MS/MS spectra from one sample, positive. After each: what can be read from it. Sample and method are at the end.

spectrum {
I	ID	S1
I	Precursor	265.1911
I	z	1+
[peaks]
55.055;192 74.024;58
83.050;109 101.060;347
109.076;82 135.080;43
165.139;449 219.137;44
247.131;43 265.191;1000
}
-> Best ion formula, uncertain: C15H25N2O2+. Estimated probability 0.63. tR 178 s.
Fragment ions: 55.055 = C4H7+ | 74.024 = C2H4NO2+ | 83.050 = C5H7O+ | 101.060 = C5H9O2+ | 109.076 = C6H9N2+ | 135.080 = C9H11O+ | 165.139 = C10H17N2+ | 265.191 = C15H25N2O2+ precursor

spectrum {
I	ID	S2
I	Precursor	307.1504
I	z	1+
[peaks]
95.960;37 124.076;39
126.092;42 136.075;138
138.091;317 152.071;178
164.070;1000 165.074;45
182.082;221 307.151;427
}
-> Candidate ion formulas, none certain: C12H23N2O7+ (69% of fragment height). Small ions: 138.091 C8H12NO+. tR 179 s.

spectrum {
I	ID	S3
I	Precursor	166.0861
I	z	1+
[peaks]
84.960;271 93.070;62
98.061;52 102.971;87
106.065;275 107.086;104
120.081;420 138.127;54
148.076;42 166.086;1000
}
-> C9H12NO2+; most likely C9H11NO2 as [M+H]+. No structure assigned. Estimated probability 0.84. tR 180 s.
Possible structures for C9H11NO2 [M+H]+ (probability): 0.34 3-(4-Aminophenyl)propionic acid, Nc1ccc(CCC(=O)O)cc1 | 0.03 3-(3-aminophenyl)propanoic acid, Nc1cccc(CCC(=O)O)c1 | 0.63 other
Fragment ions: 93.070 = C7H9+ (loss of C2H3NO2) | 98.061 = C5H8NO+ (loss of C4H4O) | 106.065 = C7H8N+ (loss of C2H4O2) | 107.086 = C8H11+ (loss of CHNO2) | 120.081 = C8H10N+ (loss of CH2O2) | 148.076 = C9H10NO+ (loss of H2O) | 166.086 = C9H12NO2+ precursor

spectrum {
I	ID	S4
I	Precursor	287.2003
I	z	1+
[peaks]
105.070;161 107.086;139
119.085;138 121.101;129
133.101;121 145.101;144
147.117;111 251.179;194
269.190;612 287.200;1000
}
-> Neutral losses: H2O to 269.190, 2 H2O to 251.179. Small ions: 147.117 C11H15+, 145.101 C11H13+, 133.101 C10H13+, 121.101 C9H13+, 119.085 C9H11+, 107.086 C8H11+, 105.070 C8H9+. tR 181 s.

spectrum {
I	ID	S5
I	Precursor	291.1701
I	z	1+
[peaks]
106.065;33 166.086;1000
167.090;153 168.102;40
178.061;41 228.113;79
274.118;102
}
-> Best ion formula, uncertain: C16H23N2O3+. Estimated probability 0.53. tR 181 s.
Fragment ions: 166.086 = C9H12NO2+

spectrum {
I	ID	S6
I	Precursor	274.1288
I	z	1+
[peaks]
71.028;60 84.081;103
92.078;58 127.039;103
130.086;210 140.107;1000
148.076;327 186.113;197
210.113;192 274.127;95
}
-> Best ion formula, uncertain: C12H20NO6+. This ion alone may not settle the call. Estimated probability 0.51. tR 181 s.
Fragment ions: 84.081 = C5H10N+ | 127.039 = C6H7O3+ | 130.086 = C6H12NO2+ | 140.107 = C8H14NO+ | 148.076 = C9H10NO+ | 186.113 = C9H16NO3+ (loss of C3H4O3) | 210.113 = C11H16NO3+ (loss of CH2O2 + H2O) | 274.127 = C12H20NO6+ precursor

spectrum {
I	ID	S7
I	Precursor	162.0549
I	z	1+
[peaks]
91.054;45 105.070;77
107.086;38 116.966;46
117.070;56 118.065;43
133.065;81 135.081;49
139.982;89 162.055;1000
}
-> Best ion formula, uncertain: C9H8NO2+. tR 183 s.

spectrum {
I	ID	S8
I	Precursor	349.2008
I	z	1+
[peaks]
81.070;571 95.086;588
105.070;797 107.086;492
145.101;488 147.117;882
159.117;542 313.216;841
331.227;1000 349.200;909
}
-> Small ions: 159.117 C12H15+, 147.117 C11H15+, 145.101 C11H13+, 107.086 C8H11+, 105.070 C8H9+, 95.086 C7H11+, 81.070 C6H9+. tR 184 s.

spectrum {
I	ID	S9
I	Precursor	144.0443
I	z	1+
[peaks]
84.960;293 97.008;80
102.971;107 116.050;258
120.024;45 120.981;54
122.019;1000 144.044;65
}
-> Best ion formula, uncertain: C9H6NO+. A better scan would help confirm this. Much of the strong signal is not assigned to this ion. tR 184 s.

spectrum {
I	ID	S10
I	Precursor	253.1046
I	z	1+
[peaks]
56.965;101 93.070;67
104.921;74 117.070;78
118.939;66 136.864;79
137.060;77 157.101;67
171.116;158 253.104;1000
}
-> Best ion formula, uncertain: C11H18NaO5+. This ion alone may not settle the call. tR 184 s.

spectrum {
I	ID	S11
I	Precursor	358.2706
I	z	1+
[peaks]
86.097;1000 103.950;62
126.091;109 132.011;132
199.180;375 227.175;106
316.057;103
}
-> C18H36N3O4+; most likely C18H35N3O4 as [M+H]+. No structure assigned. Estimated probability 0.95. tR 184 s.
Possible structures for C18H35N3O4 [M+H]+ (probability): 0.15 Leu-leu-leu, CC(C)CC(N)C(=O)NC(CC(C)C)C(=O)NC(CC(C)C)C(=O)O | 0.04 Ile-Ile-Ile, CCC(C)C(N)C(=O)NC(C(=O)NC(C(=O)O)C(C)CC)C(C)CC | 0.81 other
Fragment ions: 86.097 = C5H12N+ | 126.091 = C7H12NO+ | 227.175 = C12H23N2O2+

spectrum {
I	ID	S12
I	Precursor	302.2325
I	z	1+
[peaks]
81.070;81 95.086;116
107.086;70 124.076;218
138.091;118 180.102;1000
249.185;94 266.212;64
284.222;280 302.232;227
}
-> C16H32NO4+; most likely C16H31NO4 as [M+H]+. No structure assigned. Much of the strong signal is not assigned to this ion. tR 187 s.

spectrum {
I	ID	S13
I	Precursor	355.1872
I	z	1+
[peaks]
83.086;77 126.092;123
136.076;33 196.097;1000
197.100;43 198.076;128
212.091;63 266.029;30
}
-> Small ions: 126.092 C7H12NO+, 83.086 C6H11+. tR 189 s.

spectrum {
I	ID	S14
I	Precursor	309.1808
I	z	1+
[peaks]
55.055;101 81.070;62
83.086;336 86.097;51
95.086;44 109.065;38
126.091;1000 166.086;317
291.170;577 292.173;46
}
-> Best ion formula, uncertain: C16H25N2O4+. This spectrum alone may not be enough to confirm it. Estimated probability 0.66. tR 189 s.
Fragment ions: 55.055 = C4H7+ | 81.070 = C6H9+ | 83.086 = C6H11+ | 86.097 = C5H12N+ | 95.086 = C7H11+ | 126.091 = C7H12NO+ | 166.086 = C9H12NO2+ | 291.170 = C16H23N2O3+ (loss of H2O)

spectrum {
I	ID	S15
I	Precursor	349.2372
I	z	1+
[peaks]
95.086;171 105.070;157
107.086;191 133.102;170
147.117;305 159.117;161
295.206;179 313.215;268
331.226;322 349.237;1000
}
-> Ion formula C21H33O4+; adduct and structure open. Estimated probability 1.00. tR 190 s.
Fragment ions: 95.086 = C7H11+ | 105.070 = C8H9+ | 107.086 = C8H11+ | 133.102 = C10H13+ | 147.117 = C11H15+ | 159.117 = C12H15+ | 295.206 = C21H27O+ (loss of 3 H2O) | 349.237 = C21H33O4+ precursor

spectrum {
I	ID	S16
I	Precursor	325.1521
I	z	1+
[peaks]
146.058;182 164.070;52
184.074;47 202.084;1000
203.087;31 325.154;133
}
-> C17H22N2NaO3+; most likely C17H22N2O3 as [M+Na]+. No structure assigned. Estimated probability 0.73. tR 190 s.
Fragment ions: 146.058 = C7H9NNaO+ | 184.074 = C10H11NNaO+ | 202.084 = C10H13NNaO2+ | 325.154 = C17H22N2NaO3+ precursor

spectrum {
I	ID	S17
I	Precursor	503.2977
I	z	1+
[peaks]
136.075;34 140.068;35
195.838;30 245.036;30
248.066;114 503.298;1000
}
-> Best ion formula, uncertain: C27H44NaO7+. A better scan would help confirm this. tR 192 s.

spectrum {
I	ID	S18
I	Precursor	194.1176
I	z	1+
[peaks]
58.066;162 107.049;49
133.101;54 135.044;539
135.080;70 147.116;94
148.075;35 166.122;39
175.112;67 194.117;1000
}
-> Tentatively (4-carboxyphenyl)methyl-trimethylazanium, C[N+](C)(C)Cc1ccc(C(=O)O)cc1 (C11H16NO2, [M]+). Estimated probability 0.51. tR 192 s.
Possible structures for C11H16NO2 [M]+ (probability): 0.51 (4-carboxyphenyl)methyl-trimethylazanium, C[N+](C)(C)Cc1ccc(C(=O)O)cc1 | 0.06 (3-carboxyphenyl)methyl-trimethylazanium, C[N+](C)(C)Cc1cccc(C(=O)O)c1 | 0.43 other
Fragment ions: 58.066 = C3H8N+ | 107.049 = C7H7O+ (loss of C4H9NO) | 133.101 = C10H13+ (loss of CH3NO2) | 135.044 = C8H7O2+ (loss of C3H9N) | 135.080 = C9H11O+ (loss of C2H5NO) | 148.075 = C9H10NO+ (loss of C2H6O) | 166.122 = C10H16NO+ (loss of CO) | 194.117 = C11H16NO2+ precursor

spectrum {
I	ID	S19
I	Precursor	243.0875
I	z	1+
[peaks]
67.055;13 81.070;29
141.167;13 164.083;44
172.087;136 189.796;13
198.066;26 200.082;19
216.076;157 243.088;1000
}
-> Likely lumichrome, Cc1cc2nc3[nH]c(=O)[nH]c(=O)c3nc2cc1C (C12H10N4O2, [M+H]+). Estimated probability 0.89. tR 193 s.
Possible structures for C12H10N4O2 [M+H]+ (probability): 0.89 lumichrome, Cc1cc2nc3[nH]c(=O)[nH]c(=O)c3nc2cc1C | 0.11 other
Fragment ions: 67.055 = C5H7+ | 172.087 = C10H10N3+ (loss of C2HNO2) | 198.066 = C11H8N3O+ (loss of CH3NO) | 200.082 = C11H10N3O+ (loss of HNCO) | 216.076 = C11H10N3O2+ (loss of HCN) | 243.088 = C12H11N4O2+ precursor

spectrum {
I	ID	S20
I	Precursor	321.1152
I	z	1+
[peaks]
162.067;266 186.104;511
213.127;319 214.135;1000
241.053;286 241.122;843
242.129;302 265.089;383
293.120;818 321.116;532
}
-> Candidate ion formulas, none certain: C17H21O4S+ (82% of fragment height). If C17H21O4S+: fragments: 293.120 C16H21O3S+, 265.089 C14H17O3S+, 241.122 C16H17O2+, 241.053 C11H13O4S+, 213.127 C15H17O+. Neutral losses: CO to 293.120. tR 194 s.

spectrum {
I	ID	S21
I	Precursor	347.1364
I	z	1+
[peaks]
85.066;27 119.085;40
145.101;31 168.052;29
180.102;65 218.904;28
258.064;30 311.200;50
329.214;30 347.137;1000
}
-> C19H20N2NaO3+; most likely C19H20N2O3 as [M+Na]+. No structure assigned. This ion alone may not settle the call. Estimated probability 0.83. tR 195 s.
Fragment ions: 85.066 = C5H9O+ | 119.085 = C9H11+ | 145.101 = C11H13+ | 180.102 = C10H14NO2+ | 347.137 = C19H20N2NaO3+ precursor

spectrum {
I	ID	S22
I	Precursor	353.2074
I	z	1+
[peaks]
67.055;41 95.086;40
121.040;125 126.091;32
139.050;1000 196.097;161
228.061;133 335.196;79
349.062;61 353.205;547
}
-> Candidate ion formulas, none certain: C18H29N2O5+ (67% of fragment height). If right, neutral C18H28N2O5, [M+H]+. If C18H29N2O5+: fragment formulas: 196.097 C10H14NO3+, 139.050 C6H7N2O2+, 121.040 C6H5N2O+, 67.055 C5H7+. tR 195 s.

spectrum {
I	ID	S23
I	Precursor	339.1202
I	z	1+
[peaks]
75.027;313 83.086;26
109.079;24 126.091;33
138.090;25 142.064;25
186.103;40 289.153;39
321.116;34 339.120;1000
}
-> Ion formula C18H20NaO5+; adduct and structure open. This ion alone may not settle the call. tR 195 s.

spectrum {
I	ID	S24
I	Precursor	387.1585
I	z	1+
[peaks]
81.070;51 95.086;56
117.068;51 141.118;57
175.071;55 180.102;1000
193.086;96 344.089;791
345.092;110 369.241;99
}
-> Best ion formula, uncertain: C17H27N2O6S+. A better scan would help confirm this. Estimated probability 0.80. tR 196 s.
Fragment ions: 81.070 = C6H9+ | 95.086 = C7H11+ | 175.071 = C6H11N2O4+ | 180.102 = C10H14NO2+ | 193.086 = C11H13O3+

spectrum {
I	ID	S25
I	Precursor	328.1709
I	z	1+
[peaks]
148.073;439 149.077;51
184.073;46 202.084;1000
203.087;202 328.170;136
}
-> Candidate ion formulas, none certain: C11H26N3O8+ (65% of fragment height). tR 197 s.

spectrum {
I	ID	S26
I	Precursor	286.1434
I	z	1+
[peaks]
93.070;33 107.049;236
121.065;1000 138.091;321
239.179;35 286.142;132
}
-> Likely 3-(4-hydroxyphenyl)-N-[2-(4-hydroxyphenyl)ethyl]propanamide, O=C(CCc1ccc(O)cc1)NCCc1ccc(O)cc1 (C17H19NO3, [M+H]+). Estimated probability 0.72. tR 197 s.
Possible structures for C17H19NO3 [M+H]+ (probability): 0.72 3-(4-hydroxyphenyl)-N-[2-(4-hydroxyphenyl)ethyl]propanamide, O=C(CCc1ccc(O)cc1)NCCc1ccc(O)cc1 | 0.28 other
Fragment ions: 107.049 = C7H7O+ hydroxybenzyl | 121.065 = C8H9O+ (piece *CCc1ccc(O)cc1) | 138.091 = C8H12NO+ (piece *NCCc1ccc(O)cc1) | 286.142 = C17H20NO3+ precursor

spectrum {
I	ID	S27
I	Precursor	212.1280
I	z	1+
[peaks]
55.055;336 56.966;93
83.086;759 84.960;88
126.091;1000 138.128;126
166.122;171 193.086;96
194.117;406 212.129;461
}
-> C11H18NO3+; most likely C11H17NO3 as [M+H]+. No structure assigned. Estimated probability 0.82. tR 199 s.
Fragment ions: 55.055 = C4H7+ | 83.086 = C6H11+ | 126.091 = C7H12NO+ (loss of C4H6O2) | 138.128 = C9H16N+ (loss of C2H2O3) | 166.122 = C10H16NO+ (loss of CH2O2) | 194.117 = C11H16NO2+ (loss of H2O) | 212.129 = C11H18NO3+ precursor

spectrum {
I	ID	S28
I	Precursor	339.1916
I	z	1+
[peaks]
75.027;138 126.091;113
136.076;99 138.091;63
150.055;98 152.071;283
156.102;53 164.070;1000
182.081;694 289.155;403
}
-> Best ion formula, uncertain: C20H28NaO3+. This ion alone may not settle the call. Much of the strong signal is not assigned to this ion. tR 199 s.

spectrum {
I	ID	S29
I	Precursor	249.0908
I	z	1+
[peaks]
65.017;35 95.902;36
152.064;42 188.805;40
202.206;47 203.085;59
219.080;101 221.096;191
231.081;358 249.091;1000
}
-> C17H13O2+; most likely C17H12O2 as [M+H]+. No structure assigned. Estimated probability 0.71. tR 199 s.
Fragment ions: 203.085 = C16H11+ (loss of CH2O2) | 219.080 = C16H11O+ (loss of CH2O) | 221.096 = C16H13O+ (loss of CO) | 231.081 = C17H11O+ (loss of H2O) | 249.091 = C17H13O2+ precursor

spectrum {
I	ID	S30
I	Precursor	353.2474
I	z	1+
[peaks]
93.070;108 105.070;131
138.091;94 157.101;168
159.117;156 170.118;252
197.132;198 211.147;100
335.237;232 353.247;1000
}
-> Ion formula C24H33O2+; adduct and structure open. Estimated probability 0.93. tR 200 s.
Fragment ions: 93.070 = C7H9+ | 105.070 = C8H9+ | 157.101 = C12H13+ | 159.117 = C12H15+ | 197.132 = C15H17+ | 335.237 = C24H31O+ (loss of H2O) | 353.247 = C24H33O2+ precursor

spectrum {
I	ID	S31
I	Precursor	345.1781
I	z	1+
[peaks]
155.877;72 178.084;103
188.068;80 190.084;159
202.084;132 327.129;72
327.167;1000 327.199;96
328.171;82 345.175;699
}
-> Candidate ion formulas, none certain: C20H23F2N2O+ (29% of fragment height). If right, neutral C20H22F2N2O, [M+H]+. tR 201 s.

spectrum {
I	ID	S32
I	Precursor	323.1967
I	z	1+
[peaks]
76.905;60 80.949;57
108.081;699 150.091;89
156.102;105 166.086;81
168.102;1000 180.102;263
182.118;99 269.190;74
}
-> Best ion formula, uncertain: C17H27N2O4+. Estimated probability 0.64. tR 203 s.
Fragment ions: 108.081 = C7H10N+ | 150.091 = C9H12NO+ | 156.102 = C8H14NO2+ | 166.086 = C9H12NO2+ | 168.102 = C9H14NO2+ | 180.102 = C10H14NO2+ | 182.118 = C10H16NO2+

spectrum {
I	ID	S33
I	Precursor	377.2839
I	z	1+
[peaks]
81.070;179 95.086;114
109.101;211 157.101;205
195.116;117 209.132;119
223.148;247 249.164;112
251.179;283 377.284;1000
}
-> C27H37O+; most likely C27H40O3 as [M+H-2H2O]+. No structure assigned. Estimated probability 0.72. tR 203 s.
Possible structures for C27H40O3 [M+H-2H2O]+ (probability): 0.37 Calcipotriol, C=C1C(=CC=C2CCCC3(C)C2CCC3C(C)C=CC(O)C2CC2)CC(O)CC1O | 0.16 CC(C=CC(O)C1CC1)C1CCC2C3=CC=C4CC(O)CC(O)C4(C)C3CCC21C | 0.47 other
Fragment ions: 81.070 = C6H9+ | 95.086 = C7H11+ | 109.101 = C8H13+ | 157.101 = C12H13+ | 209.132 = C16H17+ | 223.148 = C17H19+ | 249.164 = C19H21+ | 377.284 = C27H37O+ precursor

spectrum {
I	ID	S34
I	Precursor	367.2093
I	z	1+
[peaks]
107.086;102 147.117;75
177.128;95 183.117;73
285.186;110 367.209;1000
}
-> Best ion formula, uncertain: C18H32NaO6+. A better scan would help confirm this. Estimated probability 0.71. tR 205 s.
Fragment ions: 107.086 = C8H11+ | 147.117 = C11H15+ | 177.128 = C12H17O+ | 183.117 = C14H15+ | 367.209 = C18H32NaO6+ precursor

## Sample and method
Organism or sample type: Rattus norvegicus
Acquired on: Q Exactive
Treatment: prebiotic diet (GOS and polydextrose)
Latitude and longitude as deposited: 42.06 N, 87.67 W
Material: feces
Extract: methanol-water methanol-water (1:1)
Strain: Sprague Dawley
Method: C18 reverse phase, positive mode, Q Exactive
Sleep: sleep deprivation
Time: time point 4
Study: ONR Primary - Stool and Plasma
Repository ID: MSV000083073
